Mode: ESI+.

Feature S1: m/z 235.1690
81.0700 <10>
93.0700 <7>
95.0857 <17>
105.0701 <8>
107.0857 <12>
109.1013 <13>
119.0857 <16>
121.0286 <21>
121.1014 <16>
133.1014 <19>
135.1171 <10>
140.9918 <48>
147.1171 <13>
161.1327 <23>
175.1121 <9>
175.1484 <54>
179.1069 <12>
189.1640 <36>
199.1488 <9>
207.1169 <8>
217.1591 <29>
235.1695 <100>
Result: [M+H]+ of C15H22O2; best candidate, uncertain: Valerenic acid, CC(=CC1CCC(C)C2CCC(C)=C12)C(=O)O. RT = 18.4 min.
Peak formulas, by exact mass: 235.1695 precursor; 217.1591 C15H21O+ (loss of H2O); 199.1488 C15H19+ (loss of 2 H2O); 189.1640 C14H21+ (loss of CH2O2); 179.1069 C11H15O2+ (loss of C4H8); 175.1484 C13H19+ (loss of C2H4O2); 175.1121 C12H15O+ (loss of C3H8O); 161.1327 C12H17+ (loss of C3H6O2); 147.1171 C11H15+ (loss of C4H8O2); 135.1171 C10H15+ (loss of C5H8O2); 133.1014 C10H13+ (loss of C5H10O2); 121.1014 C9H13+ (loss of C6H10O2); 121.0286 C7H5O2+ (loss of C8H18); 119.0857 C9H11+ (loss of C6H12O2); 109.1013 C8H13+ (loss of C7H10O2); 107.0857 C8H11+ (loss of C7H12O2); 105.0701 C8H9+ (loss of C7H14O2); 95.0857 C7H11+ (loss of C8H12O2); 93.0700 C7H9+ (loss of C8H14O2); 81.0700 C6H9+ (loss of C9H14O2)
Candidates for C15H22O2 [M+H]+, with the chance of each: 0.64 Valerenic acid, CC(=CC1CCC(C)C2CCC(C)=C12)C(=O)O; 0.03 CC1(C)CCC=C2C1CCC1(C)OC(=O)CC21; 0.33 other

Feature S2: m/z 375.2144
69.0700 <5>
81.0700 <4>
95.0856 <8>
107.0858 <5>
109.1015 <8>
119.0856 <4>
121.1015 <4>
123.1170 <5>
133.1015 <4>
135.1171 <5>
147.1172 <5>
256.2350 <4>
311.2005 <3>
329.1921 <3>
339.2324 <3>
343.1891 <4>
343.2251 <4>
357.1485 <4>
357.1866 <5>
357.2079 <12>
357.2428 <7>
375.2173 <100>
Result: Neutral losses: CH4O to 343.1891. Low-mass fragments fit 147.1172 C11H15+, 135.1171 C10H15+, 133.1015 C10H13+, 123.1170 C9H15+, 121.1015 C9H13+, 119.0856 C9H11+, 109.1015 C8H13+, 107.0858 C8H11+, 95.0856 C7H11+, 81.0700 C6H9+, 69.0700 C5H9+. RT = 18.4 min

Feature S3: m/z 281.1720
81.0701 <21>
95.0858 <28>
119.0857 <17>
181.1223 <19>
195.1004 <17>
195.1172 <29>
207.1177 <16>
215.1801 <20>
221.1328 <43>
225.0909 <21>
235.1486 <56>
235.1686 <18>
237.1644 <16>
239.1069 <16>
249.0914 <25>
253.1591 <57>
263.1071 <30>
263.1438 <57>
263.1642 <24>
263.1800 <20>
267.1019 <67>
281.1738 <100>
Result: Best ion formula, uncertain: C14H26NaO4+. This ion alone may not settle the call. RT = 18.5 min

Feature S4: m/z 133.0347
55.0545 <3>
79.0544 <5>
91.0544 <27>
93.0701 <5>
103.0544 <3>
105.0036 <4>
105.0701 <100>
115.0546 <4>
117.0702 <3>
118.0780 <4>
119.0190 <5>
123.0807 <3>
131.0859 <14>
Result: Probably not a sample metabolite as such: magnesium adduct ion, MgC3H9O4+. This scan alone may not settle the call. RT = 18.7 min

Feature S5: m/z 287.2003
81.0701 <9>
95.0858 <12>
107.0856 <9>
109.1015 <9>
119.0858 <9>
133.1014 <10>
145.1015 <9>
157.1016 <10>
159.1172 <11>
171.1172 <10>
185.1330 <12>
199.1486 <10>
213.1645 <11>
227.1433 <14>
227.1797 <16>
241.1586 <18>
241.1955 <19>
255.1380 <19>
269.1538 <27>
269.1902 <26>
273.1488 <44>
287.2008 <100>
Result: Ion formula C19H27O2+; adduct and structure open. RT = 18.7 min.
Peak formulas, by exact mass: 287.2008 precursor; 269.1902 C19H25O+ (loss of H2O); 241.1955 C18H25+ (loss of CH2O2); 241.1586 C17H21O+ (loss of C2H6O); 227.1797 C17H23+ (loss of C2H4O2); 227.1433 C16H19O+ (loss of C3H8O); 213.1645 C16H21+ (loss of C3H6O2); 199.1486 C15H19+ (loss of C4H8O2); 185.1330 C14H17+ (loss of C5H10O2); 171.1172 C13H15+ (loss of C6H12O2); 159.1172 C12H15+ (loss of C7H12O2); 157.1016 C12H13+ (loss of C7H14O2); 145.1015 C11H13+ (loss of C8H14O2); 133.1014 C10H13+ (loss of C9H14O2); 119.0858 C9H11+ (loss of C10H16O2); 109.1015 C8H13+ (loss of C11H14O2); 107.0856 C8H11+ (loss of C11H16O2); 95.0858 C7H11+ (loss of C12H16O2); 81.0701 C6H9+

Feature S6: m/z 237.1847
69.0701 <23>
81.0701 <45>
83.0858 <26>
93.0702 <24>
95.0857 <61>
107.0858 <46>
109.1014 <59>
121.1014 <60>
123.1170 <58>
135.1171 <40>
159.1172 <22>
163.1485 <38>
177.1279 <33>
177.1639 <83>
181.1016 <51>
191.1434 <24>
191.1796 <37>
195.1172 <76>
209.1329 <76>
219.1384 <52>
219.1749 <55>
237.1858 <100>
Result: Likely formula C15H24O2 ([M+H]+, ion C15H25O2+). RT = 18.8 min.
Peak formulas, by exact mass: 237.1858 precursor; 219.1749 C15H23O+ (loss of H2O); 191.1796 C14H23+ (loss of CH2O2); 191.1434 C13H19O+ (loss of C2H6O); 177.1639 C13H21+ (loss of C2H4O2); 177.1279 C12H17O+ (loss of C3H8O); 163.1485 C12H19+ (loss of C3H6O2); 159.1172 C12H15+ (loss of C3H10O2); 135.1171 C10H15+ (loss of C5H10O2); 123.1170 C9H15+ (loss of C6H10O2); 121.1014 C9H13+ (loss of C6H12O2); 109.1014 C8H13+ (loss of C7H12O2); 107.0858 C8H11+ (loss of C7H14O2); 95.0857 C7H11+ (loss of C8H14O2); 93.0702 C7H9+ (loss of C8H16O2); 83.0858 C6H11+ (loss of C9H14O2); 81.0701 C6H9+ (loss of C9H16O2); 69.0701 C5H9+ (loss of C10H16O2)

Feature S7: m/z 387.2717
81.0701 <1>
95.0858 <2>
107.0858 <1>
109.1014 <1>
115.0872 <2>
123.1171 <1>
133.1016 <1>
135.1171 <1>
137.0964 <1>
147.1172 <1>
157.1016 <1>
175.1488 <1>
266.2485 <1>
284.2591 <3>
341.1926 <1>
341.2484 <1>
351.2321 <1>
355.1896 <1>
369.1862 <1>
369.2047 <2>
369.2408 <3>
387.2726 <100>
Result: Low-mass fragments fit 157.1016 C12H13+, 147.1172 C11H15+, 137.0964 C9H13O+, 135.1171 C10H15+, 133.1016 C10H13+, 123.1171 C9H15+, 115.0872 C5H11N2O+, 109.1014 C8H13+, 107.0858 C8H11+, 95.0858 C7H11+, 81.0701 C6H9+. RT = 18.8 min

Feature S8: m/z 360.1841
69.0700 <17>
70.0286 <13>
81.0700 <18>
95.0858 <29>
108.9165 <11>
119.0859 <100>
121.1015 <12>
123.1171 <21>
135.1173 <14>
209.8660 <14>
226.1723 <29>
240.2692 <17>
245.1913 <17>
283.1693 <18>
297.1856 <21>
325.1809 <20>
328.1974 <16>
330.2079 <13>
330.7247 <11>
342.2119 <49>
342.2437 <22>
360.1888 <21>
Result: Low-mass fragments fit 135.1173 C10H15+, 123.1171 C9H15+, 121.1015 C9H13+, 119.0859 C9H11+, 95.0858 C7H11+, 81.0700 C6H9+, 70.0286 C3H4NO+, 69.0700 C5H9+. RT = 18.8 min

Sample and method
Instrument: Q Exactive HF
Sample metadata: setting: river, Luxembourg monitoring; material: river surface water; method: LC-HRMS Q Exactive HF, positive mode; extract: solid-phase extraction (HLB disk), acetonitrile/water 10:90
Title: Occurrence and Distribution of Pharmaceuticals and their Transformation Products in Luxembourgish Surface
